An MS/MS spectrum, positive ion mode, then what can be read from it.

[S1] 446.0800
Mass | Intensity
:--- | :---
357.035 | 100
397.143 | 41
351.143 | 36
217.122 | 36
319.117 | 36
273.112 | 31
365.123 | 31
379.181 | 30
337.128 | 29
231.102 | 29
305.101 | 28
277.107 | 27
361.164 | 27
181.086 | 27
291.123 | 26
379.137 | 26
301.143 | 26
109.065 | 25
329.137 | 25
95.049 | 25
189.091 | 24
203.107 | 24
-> Fragments with one fitting formula: 109.065 C7H9O+, 95.049 C6H7O+. Observed at 7.5 min.

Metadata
Source given for the study: environmental samples
Instrument: Q Exactive
Extract: solid-phase extraction (PPL)
Material: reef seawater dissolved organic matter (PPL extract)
Setting: coral reef, Moorea
Title: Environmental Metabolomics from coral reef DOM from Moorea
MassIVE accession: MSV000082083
